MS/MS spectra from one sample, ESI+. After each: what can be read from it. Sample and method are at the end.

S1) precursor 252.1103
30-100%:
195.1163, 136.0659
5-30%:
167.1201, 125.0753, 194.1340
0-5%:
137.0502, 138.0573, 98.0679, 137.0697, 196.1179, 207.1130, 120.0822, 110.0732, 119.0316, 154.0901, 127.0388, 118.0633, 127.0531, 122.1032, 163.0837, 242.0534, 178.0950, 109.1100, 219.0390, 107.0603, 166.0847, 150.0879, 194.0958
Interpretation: The ion is C10H14N5O3+. This scan alone may not settle the call. Much of the strong signal is not assigned to this ion. Retention time: 0.4 min.

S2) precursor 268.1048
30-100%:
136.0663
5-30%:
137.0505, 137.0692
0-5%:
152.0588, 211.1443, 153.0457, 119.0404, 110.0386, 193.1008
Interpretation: Tentative composition C10H14N5O4+. This scan alone may not settle the call. Much of the strong signal is not assigned to this ion. Retention time: 0.3 min.

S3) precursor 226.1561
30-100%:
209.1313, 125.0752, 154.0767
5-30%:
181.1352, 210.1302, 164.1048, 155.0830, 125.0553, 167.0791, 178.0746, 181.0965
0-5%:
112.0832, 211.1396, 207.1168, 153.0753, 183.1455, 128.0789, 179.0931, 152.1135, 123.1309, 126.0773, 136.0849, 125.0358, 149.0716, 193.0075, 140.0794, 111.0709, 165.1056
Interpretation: Tentative composition C11H20N3O2+. This scan alone may not settle the call. Retention time: 0.4 min.

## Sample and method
Source given for the study: animalia
Acquired on: maXis
Preparation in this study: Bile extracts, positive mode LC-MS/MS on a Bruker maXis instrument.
Material: bile
Method: positive mode LC-MS/MS, maXis
Dataset: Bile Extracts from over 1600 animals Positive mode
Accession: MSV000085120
